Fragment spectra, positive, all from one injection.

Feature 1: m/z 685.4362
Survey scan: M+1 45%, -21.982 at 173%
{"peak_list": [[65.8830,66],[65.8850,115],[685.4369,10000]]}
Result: The ion is C42H63NaO4P+. Another ion of the same compound would help confirm this. Observed at 11.1 min. CE 27.5.

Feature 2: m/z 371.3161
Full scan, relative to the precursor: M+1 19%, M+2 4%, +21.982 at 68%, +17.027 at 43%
{"peak_list": [[57.0707,1924,"C4H9+"],[71.0863,3330,"C5H11+"],[90.9773,1085],[91.0581,1990],[97.0057,2058],[97.0092,1508],[101.0602,3281,"C5H9O2+"],[111.0445,3833,"C6H7O2+"],[129.0550,10000,"C6H9O3+"],[147.0655,9731,"C6H11O4+"],[171.1022,2566,"C9H15O3+"],[231.1600,926,"C12H23O4+"],[268.2638,1086],[285.0103,1313]]}
Result: [M+H]+ of C22H42O4; best candidate, uncertain: Di(2-ethylhexyl) adipate, CCCCC(CC)COC(=O)CCCCC(=O)OCC(CC)CCCC. Class: Fatty Acyls. Confidence 0.66. Observed at 11.1 min. CE 27.5.
Candidates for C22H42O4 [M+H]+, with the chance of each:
- 0.66 Di(2-ethylhexyl) adipate, CCCCC(CC)COC(=O)CCCCC(=O)OCC(CC)CCCC
- 0.08 Dioctyl adipate, CCCCCCCCOC(=O)CCCCC(=O)OCCCCCCCC
- 0.26 other

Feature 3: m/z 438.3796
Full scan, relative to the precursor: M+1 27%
{"peak_list": [[80.9486,2031],[89.0604,8071],[90.9773,1658],[97.0080,2839],[98.9196,1042],[128.9539,1365],[133.0863,10000],[149.1176,1554,"C7H17O3+"],[151.0968,797,"C6H15O4+"],[158.9644,1328],[177.1123,1143],[195.1233,684,"C8H19O5+"],[216.9229,1056],[239.1493,5327,"C10H23O6+"]]}
Result: Ion C23H52NO6+, likely [M+NH4]+ of C23H48O6; structure open. Class: Organooxygen compounds. Confidence 0.87. Observed at 11.2 min. CE 27.5.
Candidates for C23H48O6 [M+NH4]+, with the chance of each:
- 0.30 2-[2-[2-[2-(2-tridecoxyethoxy)ethoxy]ethoxy]ethoxy]ethanol, CCCCCCCCCCCCCOCCOCCOCCOCCOCCO
- 0.07 CCCCCCCCCCCC(C)OCCOCCOCCOCCOCCO (in silico)
- 0.63 other

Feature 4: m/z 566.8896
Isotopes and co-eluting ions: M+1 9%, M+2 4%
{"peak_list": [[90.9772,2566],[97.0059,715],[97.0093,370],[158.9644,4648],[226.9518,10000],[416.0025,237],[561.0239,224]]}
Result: Likely inorganic or metal-containing ion. Confidence 0.80. Observed at 11.2 min. CE 27.5.

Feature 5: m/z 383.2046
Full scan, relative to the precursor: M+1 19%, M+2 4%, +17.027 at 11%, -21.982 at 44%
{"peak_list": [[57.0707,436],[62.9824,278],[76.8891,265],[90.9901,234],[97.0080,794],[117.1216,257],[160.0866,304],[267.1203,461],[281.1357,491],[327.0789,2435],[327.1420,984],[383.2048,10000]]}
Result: The ion is C18H32NaO7+. Observed at 11.2 min. CE 27.5.

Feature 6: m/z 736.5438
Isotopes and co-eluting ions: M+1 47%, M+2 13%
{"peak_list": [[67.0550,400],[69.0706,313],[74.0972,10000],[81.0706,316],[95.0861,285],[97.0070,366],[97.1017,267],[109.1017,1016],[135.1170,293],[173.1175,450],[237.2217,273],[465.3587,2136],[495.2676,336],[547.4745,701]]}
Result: Fragments with one fitting formula: 109.1017 C8H13+, 74.0972 C4H12N+. Observed at 11.1 min. CE 27.5.

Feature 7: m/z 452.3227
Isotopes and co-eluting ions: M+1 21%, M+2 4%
{"peak_list": [[89.0604,9585,"C4H9O2+"],[101.0966,1458,"C6H13O+"],[107.0708,1885,"C4H11O3+"],[133.0862,4746,"C6H13O3+"],[145.1226,7124,"C8H17O2+"],[155.0705,6289,"C8H11O3+"],[157.0863,1893,"C8H13O3+"],[163.1332,10000,"C8H19O3+"],[177.1125,1202,"C8H17O4+"],[217.1072,2571,"C10H17O5+"],[239.1491,3101,"C10H23O6+"],[255.1598,2043],[261.1340,1556],[317.1962,2644]]}
Result: [M+NH4]+ of C22H42O8, probably Bis[2-(2-butoxyethoxy)ethyl] hexandioate, CCCCOCCOCCOC(=O)CCCCC(=O)OCCOCCOCCCC. Confidence 0.72. Observed at 11.2 min. CE 27.5.
Candidates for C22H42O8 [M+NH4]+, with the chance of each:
- 0.72 Bis[2-(2-butoxyethoxy)ethyl] hexandioate, CCCCOCCOCCOC(=O)CCCCC(=O)OCCOCCOCCCC
- 0.28 other

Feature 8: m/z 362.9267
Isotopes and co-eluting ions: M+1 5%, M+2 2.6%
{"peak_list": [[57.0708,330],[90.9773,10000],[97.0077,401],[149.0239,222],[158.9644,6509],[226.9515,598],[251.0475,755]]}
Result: Likely salt cluster ion: C5H5O10Na6+. Confidence 0.94. Observed at 11.1 min. CE 27.5.

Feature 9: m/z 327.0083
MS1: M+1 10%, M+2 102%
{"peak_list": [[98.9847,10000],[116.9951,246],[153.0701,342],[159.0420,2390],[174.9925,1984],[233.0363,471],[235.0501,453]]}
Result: Best ion formula, uncertain: C9H19Cl3O4P+. Observed at 11.2 min. CE 27.5.

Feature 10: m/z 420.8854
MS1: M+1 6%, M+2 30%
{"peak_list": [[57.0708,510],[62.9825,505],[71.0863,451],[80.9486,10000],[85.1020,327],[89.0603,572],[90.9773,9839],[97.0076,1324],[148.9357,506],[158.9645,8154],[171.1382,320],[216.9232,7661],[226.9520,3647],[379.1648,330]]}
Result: Likely inorganic or metal-containing ion. Confidence 0.80. Observed at 11.1 min. CE 27.5.

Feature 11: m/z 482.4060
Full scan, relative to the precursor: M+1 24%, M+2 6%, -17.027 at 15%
{"peak_list": [[71.0864,468,"C5H11+"],[80.9486,550],[82.9456,615],[89.0604,9653],[90.9772,561],[97.0068,1541],[107.0708,762,"C4H11O3+"],[133.0862,10000],[149.1175,1533,"C7H17O3+"],[158.9643,581],[177.1124,2593],[193.2257,459],[283.1753,3433],[441.3000,614]]}
Result: Ion C25H56NO7+, likely [M+NH4]+ of C25H52O7; structure open. Class: Organooxygen compounds. Confidence 0.90. Observed at 11.2 min. CE 27.5.
Candidates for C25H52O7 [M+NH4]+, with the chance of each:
- 0.27 CCCCCCCCCCCCCOCCOCCOCCOCCOCCOCCO
- 0.08 CCCCCCCCCCCC(C)OCCOCCOCCOCCOCCOCCO (in silico)
- 0.65 other

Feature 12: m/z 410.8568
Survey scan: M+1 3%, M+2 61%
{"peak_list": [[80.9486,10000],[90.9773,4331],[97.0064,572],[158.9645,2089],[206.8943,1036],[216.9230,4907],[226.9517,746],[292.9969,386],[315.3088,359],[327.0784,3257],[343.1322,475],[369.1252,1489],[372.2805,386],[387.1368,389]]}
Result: Likely salt cluster ion: C4H4O8Cl2Na7+. Confidence 0.89. Observed at 11.2 min. CE 27.5.

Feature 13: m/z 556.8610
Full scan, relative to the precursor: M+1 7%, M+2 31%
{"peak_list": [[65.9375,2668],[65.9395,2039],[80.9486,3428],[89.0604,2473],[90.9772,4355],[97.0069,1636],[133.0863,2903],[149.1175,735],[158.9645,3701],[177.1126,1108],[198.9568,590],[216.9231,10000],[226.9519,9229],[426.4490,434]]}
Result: Likely inorganic or metal-containing ion. Confidence 0.80. Observed at 11.1 min. CE 27.5.

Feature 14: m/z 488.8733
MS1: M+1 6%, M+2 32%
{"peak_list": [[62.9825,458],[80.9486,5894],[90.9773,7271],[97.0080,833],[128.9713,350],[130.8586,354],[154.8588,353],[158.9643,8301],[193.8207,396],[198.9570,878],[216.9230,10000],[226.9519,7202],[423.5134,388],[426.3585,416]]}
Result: Likely inorganic or metal-containing ion. Confidence 0.80. Observed at 11.2 min. CE 27.5.

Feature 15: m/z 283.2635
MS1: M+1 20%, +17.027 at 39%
{"peak_list": [[69.0707,2218,"C5H9+"],[71.0499,1526,"C4H7O+"],[81.0705,2852,"C6H9+"],[83.0863,3071,"C6H11+"],[89.0604,2776],[95.0861,5518,"C7H11+"],[97.0087,2429],[97.1018,1899,"C7H13+"],[109.1017,3457,"C8H13+"],[114.9618,1475],[135.1172,2517,"C10H15+"],[164.9209,3569],[171.0245,2288],[283.2636,10000,"C18H35O2+ (precursor)"]]}
Result: Ion C18H35O2+, likely [M+H]+ of C18H34O2; structure open. Confidence 0.77. Observed at 11.2 min. CE 27.5.

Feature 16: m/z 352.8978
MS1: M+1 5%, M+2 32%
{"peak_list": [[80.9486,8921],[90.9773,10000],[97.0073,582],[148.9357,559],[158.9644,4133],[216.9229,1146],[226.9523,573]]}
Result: Likely inorganic or metal-containing ion. Confidence 0.80. Observed at 11.1 min. CE 27.5.

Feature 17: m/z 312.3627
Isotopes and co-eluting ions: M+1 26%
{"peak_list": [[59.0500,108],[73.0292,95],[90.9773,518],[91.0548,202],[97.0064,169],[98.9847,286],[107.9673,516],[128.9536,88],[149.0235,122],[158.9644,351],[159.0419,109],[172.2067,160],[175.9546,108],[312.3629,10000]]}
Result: Fragments with one fitting formula: 172.2067 C11H26N+, 91.0548 C7H7+, 73.0292 C3H5O2+. Often a marker: 91.0548 (benzyl or tropylium); isomers are possible. Observed at 11.2 min. CE 27.5.

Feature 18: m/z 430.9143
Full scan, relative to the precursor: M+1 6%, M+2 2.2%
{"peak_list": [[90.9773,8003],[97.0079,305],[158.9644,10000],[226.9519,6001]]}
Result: Likely salt cluster ion: C6H6O12Na7+. Confidence 0.84. Observed at 11.1 min. CE 27.5.

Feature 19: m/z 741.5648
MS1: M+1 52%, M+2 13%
{"peak_list": [[81.0707,402,"C6H9+"],[95.0862,332,"C7H11+"],[97.0056,451],[97.0086,369],[109.1019,592,"C8H13+"],[173.1176,365,"C9H17O3+"],[195.0997,1824,"C9H16NaO3+"],[216.9236,308],[237.2215,302,"C16H29O+"],[465.3587,795,"C28H49O5+"],[487.3406,3413,"C28H48NaO5+"],[547.4750,753,"C35H63O4+"],[569.4553,934,"C35H62NaO4+"],[741.5651,10000,"C44H78NaO7+ (precursor)"]]}
Result: Best ion formula, uncertain: C44H78NaO7+. Observed at 11.2 min. CE 27.5.

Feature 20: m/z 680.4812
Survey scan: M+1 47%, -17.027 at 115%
{"peak_list": [[55.0294,574],[97.0072,269],[439.2043,1429,"C26H32O4P+"],[495.2670,10000,"C30H40O4P+"],[551.3298,7915,"C34H48O4P+"],[555.3247,986],[607.3922,3799,"C38H56O4P+"],[611.3870,1067],[663.4547,716,"C42H64O4P+"],[667.4501,663]]}
Result: [M+NH4]+ of C42H63O4P; best candidate, uncertain: Tris(2,4-di-tert-butylphenyl)phosphate, CC(C)(C)c1ccc(OP(=O)(Oc2ccc(C(C)(C)C)cc2C(C)(C)C)Oc2ccc(C(C)(C)C)cc2C(C)(C)C)c(C(C)(C)C)c1. Class: Organic phosphoric acids and derivatives. Confidence 0.64. Observed at 11.1 min. CE 27.5.
Candidates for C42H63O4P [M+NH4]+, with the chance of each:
- 0.64 Tris(2,4-di-tert-butylphenyl)phosphate, CC(C)(C)c1ccc(OP(=O)(Oc2ccc(C(C)(C)C)cc2C(C)(C)C)Oc2ccc(C(C)(C)C)cc2C(C)(C)C)c(C(C)(C)C)c1
- 0.36 other

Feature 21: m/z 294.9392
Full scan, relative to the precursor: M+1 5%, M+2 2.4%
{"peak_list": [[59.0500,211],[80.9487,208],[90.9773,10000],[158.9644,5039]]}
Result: Likely inorganic or metal-containing ion. Confidence 0.80. Observed at 11.1 min. CE 27.5.

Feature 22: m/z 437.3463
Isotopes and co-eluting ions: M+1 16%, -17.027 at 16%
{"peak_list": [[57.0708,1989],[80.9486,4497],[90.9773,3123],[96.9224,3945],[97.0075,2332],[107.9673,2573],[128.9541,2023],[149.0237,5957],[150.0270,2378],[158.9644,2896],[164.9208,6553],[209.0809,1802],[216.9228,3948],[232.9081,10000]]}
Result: The ion is C26H46NO4+. What was isolated is the M+1 isotope of that ion. Observed at 11.1 min. CE 27.5.

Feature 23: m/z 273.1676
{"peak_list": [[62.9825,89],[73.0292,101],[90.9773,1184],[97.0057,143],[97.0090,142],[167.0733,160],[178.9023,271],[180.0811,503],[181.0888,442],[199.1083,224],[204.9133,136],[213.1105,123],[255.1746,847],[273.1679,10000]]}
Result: The ion is C12H26NaO5+. Another ion of the same compound would help confirm this. The spectrum may be mixed. Observed at 11.1 min. CE 27.5.

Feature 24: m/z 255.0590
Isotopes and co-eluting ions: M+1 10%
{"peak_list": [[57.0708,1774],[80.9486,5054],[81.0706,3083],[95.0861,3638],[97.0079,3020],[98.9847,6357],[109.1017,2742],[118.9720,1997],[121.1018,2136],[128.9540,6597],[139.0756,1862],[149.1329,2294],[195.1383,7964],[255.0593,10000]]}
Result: Unassigned. Observed at 11.2 min. CE 27.5.

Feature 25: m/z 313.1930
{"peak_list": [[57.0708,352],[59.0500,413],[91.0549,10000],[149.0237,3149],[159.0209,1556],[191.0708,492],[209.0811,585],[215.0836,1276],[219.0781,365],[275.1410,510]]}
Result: Fragments with one fitting formula: 91.0549 C7H7+. Often a marker: 91.0549 (benzyl or tropylium); isomers are possible. Candidate ion formulas, none certain: C17H30O3P+ (score 0.40, explains 58%). The spectrum may be mixed. Observed at 11.2 min. CE 27.5.

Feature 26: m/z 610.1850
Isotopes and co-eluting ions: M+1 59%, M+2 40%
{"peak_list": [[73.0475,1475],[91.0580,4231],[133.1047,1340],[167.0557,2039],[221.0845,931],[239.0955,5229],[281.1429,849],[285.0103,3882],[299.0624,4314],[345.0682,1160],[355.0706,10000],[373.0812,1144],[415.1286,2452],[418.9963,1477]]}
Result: Likely siloxane background ion. Confidence 0.95. Observed at 11.1 min. CE 27.5.

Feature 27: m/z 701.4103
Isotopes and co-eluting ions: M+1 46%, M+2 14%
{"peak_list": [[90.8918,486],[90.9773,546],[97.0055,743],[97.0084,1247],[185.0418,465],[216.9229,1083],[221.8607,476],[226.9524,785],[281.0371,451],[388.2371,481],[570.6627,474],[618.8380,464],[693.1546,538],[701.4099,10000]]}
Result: The ion is C42H63KO4P+. Another ion of the same compound would help confirm this. Observed at 11.1 min. CE 27.5.

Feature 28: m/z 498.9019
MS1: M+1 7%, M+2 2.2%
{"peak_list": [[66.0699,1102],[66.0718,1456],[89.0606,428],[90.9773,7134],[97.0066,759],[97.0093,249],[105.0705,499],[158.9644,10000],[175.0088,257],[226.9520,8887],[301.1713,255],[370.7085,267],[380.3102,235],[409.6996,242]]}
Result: Likely salt cluster ion: C7H3O10F6Na6+. Confidence 0.96. Observed at 11.1 min. CE 27.5.

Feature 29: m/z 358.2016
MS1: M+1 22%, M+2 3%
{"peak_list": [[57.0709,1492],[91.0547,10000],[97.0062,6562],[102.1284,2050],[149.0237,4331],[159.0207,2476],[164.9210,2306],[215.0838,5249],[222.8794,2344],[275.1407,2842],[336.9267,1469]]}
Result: Best ion formula, uncertain: C21H28NO4+. This scan alone may not settle the call. Observed at 11.2 min. CE 27.5.

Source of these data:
Source: Homo sapiens
Mass spectrometer: Thermo Q Exactive Orbitrap
Method: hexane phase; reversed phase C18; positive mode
Material: Adipocyte spheroids
Treatment: adipogenic differentiation cocktail
Time: day 6
Strain: TERT-hWA
Extract: hexane phase
Study: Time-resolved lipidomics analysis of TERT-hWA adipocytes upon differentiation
